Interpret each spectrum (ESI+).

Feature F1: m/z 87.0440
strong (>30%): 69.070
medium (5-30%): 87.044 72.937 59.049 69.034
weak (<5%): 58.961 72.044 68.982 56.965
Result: C4H7O2+; most likely C4H6O2 as [M+H]+. No structure assigned. Much of the strong signal is not assigned to this ion. Retention 63 s.

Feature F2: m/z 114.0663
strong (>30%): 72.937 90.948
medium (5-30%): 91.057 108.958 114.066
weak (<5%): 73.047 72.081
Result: Tentative composition C4H8N3O+. The call may need more than this one scan. Much of the strong signal is not assigned to this ion. Retention 65 s.

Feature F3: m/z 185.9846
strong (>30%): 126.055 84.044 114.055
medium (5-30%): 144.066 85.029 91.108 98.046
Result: No confident formula. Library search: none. Retention 66 s.

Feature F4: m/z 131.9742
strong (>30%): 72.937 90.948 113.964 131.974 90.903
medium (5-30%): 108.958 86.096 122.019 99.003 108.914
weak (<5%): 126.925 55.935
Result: Likely inorganic or metal-containing ion. (p = 0.80). Retention 67 s.

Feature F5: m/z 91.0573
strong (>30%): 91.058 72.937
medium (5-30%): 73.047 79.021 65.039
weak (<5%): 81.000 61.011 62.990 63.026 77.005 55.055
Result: Neutral losses: H2O to 73.047. No confident formula. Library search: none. Retention 67 s.

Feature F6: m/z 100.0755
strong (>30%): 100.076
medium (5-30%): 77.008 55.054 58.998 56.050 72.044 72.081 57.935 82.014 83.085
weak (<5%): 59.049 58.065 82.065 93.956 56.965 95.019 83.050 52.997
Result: Composition C5H10NO+; not identified further. Retention 68 s.

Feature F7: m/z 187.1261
strong (>30%): 187.126 [C9H19N2S+ precursor] 88.022 [C3H6NS+] 144.961
medium (5-30%): 83.086 [C6H11+] 116.966 163.939 181.951 142.068 [C7H12NS+]
weak (<5%): 138.841 75.902
Result: C9H19N2S+; most likely C9H18N2S as [M+H]+. No structure assigned. This scan alone may not settle the call. (p = 0.75). Retention 68 s.
Candidates for C9H18N2S [M+H]+, with the chance of each: 10% 3-cyclohexyl-1,1-dimethylthiourea, CN(C)C(=S)NC1CCCCC1; 3% 3-butyl-2,3,6,7-tetrahydro-1,4-thiazepin-5-amine, CCCCC1CSCCC(N)=N1; 87% none of these

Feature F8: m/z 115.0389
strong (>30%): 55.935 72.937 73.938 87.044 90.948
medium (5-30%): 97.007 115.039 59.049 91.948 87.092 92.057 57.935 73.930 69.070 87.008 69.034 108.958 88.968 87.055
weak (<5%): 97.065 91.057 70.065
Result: Composition C5H7O3+; not identified further. This scan alone may not settle the call. Much of the strong signal is not assigned to this ion. Retention 69 s.

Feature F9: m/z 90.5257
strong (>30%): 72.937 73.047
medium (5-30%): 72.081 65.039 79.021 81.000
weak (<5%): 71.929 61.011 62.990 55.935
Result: No confident formula. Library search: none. Retention 69 s.

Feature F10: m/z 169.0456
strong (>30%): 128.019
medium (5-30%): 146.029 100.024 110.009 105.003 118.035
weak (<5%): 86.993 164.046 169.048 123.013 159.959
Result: Probably not a sample metabolite as such: magnesium adduct ion, MgC5H9N2O3+. (p = 0.93). Retention 72 s.

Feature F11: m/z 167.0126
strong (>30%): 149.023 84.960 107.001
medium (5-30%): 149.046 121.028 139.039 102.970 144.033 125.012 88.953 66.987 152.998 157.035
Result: Likely inorganic or metal-containing ion. This scan alone may not settle the call. (p = 0.78). Retention 74 s.

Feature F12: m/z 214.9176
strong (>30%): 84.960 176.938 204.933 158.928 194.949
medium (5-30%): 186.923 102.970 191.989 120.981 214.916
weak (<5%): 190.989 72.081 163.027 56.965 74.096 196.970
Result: Likely inorganic or metal-containing ion. (p = 0.80). Retention 75 s.

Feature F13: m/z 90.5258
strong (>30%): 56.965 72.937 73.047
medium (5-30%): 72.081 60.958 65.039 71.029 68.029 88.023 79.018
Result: No confident formula. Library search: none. Retention 76 s.

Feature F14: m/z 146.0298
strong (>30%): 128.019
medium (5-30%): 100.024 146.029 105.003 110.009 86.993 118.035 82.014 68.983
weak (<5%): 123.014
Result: Probably not a sample metabolite as such: magnesium adduct ion, MgC3H8NO4+. (p = 0.95). Retention 79 s.

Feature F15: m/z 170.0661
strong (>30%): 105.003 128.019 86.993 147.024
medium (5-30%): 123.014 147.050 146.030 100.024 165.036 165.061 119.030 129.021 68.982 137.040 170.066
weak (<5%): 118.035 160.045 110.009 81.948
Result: Probably not a sample metabolite as such: magnesium adduct ion, MgC6H12NO3+. (p = 0.86). Retention 79 s.

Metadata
Organism or sample type: Homo sapiens
Material: stool
Method: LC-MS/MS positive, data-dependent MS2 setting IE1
Extract: wet
Treatment: omnivore diet
Project: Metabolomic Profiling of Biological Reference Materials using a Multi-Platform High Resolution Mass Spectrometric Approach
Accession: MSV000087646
